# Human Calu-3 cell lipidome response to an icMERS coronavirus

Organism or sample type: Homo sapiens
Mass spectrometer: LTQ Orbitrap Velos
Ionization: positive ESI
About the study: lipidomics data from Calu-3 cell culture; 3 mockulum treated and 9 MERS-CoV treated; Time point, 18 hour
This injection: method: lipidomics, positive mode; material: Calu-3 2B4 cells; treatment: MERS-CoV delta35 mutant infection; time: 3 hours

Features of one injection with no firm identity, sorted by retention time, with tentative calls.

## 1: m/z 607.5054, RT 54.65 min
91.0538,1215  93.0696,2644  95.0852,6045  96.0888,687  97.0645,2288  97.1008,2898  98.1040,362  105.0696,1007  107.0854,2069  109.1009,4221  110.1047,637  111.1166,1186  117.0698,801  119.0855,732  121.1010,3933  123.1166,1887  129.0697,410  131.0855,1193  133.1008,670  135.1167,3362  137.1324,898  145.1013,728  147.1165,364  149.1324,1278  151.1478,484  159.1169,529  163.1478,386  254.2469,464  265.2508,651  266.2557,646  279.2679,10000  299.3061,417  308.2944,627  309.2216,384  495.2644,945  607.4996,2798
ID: Ion formula probably C41H67O3+.
Peaks:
91.0538 C7H7+
93.0696 C7H9+
95.0852 C7H11+
97.0645 C6H9O+
97.1008 C7H13+
105.0696 C8H9+
107.0854 C8H11+
109.1009 C8H13+
111.1166 C8H15+
117.0698 C9H9+
119.0855 C9H11+
121.1010 C9H13+
123.1166 C9H15+
129.0697 C10H9+
131.0855 C10H11+
133.1008 C10H13+
135.1167 C10H15+
137.1324 C10H17+
145.1013 C11H13+
149.1324 C11H17+
151.1478 C11H19+
159.1169 C12H15+
279.2679 C19H35O+

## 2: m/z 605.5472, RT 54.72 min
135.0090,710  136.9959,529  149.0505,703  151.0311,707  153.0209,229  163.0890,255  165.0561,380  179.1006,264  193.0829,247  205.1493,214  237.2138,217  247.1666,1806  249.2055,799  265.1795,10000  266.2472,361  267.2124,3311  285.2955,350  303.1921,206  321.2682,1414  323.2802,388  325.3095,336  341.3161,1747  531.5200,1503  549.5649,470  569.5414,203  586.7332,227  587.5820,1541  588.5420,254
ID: The ion is C39H73O4+. A better scan would help confirm this.

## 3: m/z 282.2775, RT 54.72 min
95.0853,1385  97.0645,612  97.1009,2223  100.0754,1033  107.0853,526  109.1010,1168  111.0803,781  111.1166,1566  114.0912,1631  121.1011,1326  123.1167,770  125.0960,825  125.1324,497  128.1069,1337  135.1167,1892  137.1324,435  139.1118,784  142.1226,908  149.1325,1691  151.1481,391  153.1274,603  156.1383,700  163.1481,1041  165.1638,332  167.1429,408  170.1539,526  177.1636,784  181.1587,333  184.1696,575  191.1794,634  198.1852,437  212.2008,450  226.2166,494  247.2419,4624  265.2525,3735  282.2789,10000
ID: A weak lead: FA 18:1 amide, C18H35NO, [M+H]+. Estimated probability 0.61.
Peaks:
95.0853 C7H11+
97.0645 C6H9O+
97.1009 C7H13+
100.0754 C5H10NO+
107.0853 C8H11+
109.1010 C8H13+
111.0803 C7H11O+
111.1166 C8H15+
114.0912 C6H12NO+
121.1011 C9H13+
123.1167 C9H15+
125.0960 C8H13O+
125.1324 C9H17+
128.1069 C7H14NO+
135.1167 C10H15+
137.1324 C10H17+
139.1118 C9H15O+
142.1226 C8H16NO+
149.1325 C11H17+
151.1481 C11H19+
153.1274 C10H17O+
156.1383 C9H18NO+
165.1638 C12H21+
167.1429 C11H19O+
170.1539 C10H20NO+
181.1587 C12H21O+
184.1696 C11H22NO+
198.1852 C12H24NO+
212.2008 C13H26NO+
226.2166 C14H28NO+
247.2419 C18H31+
265.2525 C18H33O+
282.2789 C18H36NO+ (precursor)

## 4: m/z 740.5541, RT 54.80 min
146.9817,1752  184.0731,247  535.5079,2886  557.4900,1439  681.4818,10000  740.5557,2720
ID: A weak lead: PC O-32:1, C40H80NO7P, [M+Na]+. Estimated probability 0.55.
Peaks:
146.9817 C2H5NaO4P+
535.5079 C35H67O3+
681.4818 C37H71NaO7P+
740.5557 C40H80NNaO7P+ (precursor)

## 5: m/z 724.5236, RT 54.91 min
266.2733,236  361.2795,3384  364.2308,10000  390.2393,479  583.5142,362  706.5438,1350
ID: Ion formula probably C41H75NO7P+. Likely class: Glycerophospholipids. Estimated probability 0.79.
Peaks:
390.2393 C19H37NO5P+

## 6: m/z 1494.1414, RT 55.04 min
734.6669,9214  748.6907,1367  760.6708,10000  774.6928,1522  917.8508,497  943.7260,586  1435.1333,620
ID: Ion formula probably C80H164N2NaO16P2+. This ion alone may not settle the call. Some main peaks are unassigned, so the spectrum may be mixed.

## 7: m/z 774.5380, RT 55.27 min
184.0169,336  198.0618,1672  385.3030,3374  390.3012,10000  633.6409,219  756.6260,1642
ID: Ion formula probably C45H77NO7P+. A better scan would help confirm this. Estimated probability 0.80.
Peaks:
390.3012 C24H40NO3+

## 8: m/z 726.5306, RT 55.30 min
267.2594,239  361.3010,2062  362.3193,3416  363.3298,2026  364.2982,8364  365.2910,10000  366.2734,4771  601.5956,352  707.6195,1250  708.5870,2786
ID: Ion formula probably C41H75NO7P+. What was isolated is the M+2 isotope of that ion.

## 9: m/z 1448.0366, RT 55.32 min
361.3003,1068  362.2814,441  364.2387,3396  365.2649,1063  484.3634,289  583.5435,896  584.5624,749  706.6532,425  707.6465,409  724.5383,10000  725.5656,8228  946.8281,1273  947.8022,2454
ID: Ion formula probably C82H149N2O14P2+. This ion alone may not settle the call. Some main peaks are unassigned, so the spectrum may be mixed.

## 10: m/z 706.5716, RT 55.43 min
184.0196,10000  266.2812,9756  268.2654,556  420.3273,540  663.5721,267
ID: Ion formula probably C39H81NO7P+. A better scan would help confirm this. Some main peaks are unassigned, so the spectrum may be mixed.

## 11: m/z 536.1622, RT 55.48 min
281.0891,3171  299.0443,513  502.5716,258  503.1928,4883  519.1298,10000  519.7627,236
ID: Likely siloxane background ion. A better scan would help confirm this. Estimated probability 0.93.

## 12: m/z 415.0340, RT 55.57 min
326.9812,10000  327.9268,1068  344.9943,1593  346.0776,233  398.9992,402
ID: Likely inorganic or metal-containing ion. Estimated probability 0.80.

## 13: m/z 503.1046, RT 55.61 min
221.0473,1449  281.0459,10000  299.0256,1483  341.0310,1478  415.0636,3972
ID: Likely siloxane background ion. A better scan would help confirm this. Estimated probability 0.93.

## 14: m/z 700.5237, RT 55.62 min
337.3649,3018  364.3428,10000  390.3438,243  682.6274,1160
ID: Ion formula probably C39H75NO7P+. A better scan would help confirm this. Some main peaks are unassigned, so the spectrum may be mixed.

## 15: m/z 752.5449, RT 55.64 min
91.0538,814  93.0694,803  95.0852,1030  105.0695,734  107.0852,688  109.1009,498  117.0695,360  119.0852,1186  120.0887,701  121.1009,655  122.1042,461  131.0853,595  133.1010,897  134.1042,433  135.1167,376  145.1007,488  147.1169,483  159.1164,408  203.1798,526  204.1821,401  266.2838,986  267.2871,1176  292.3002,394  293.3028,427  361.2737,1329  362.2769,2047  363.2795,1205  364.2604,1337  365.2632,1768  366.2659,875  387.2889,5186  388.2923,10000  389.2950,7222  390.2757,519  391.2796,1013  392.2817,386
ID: Small ions: 133.1010 C10H13+, 131.0853 C10H11+, 121.1009 C9H13+, 119.0852 C9H11+, 107.0852 C8H11+, 105.0695 C8H9+, 95.0852 C7H11+, 93.0694 C7H9+, 91.0538 C7H7+.
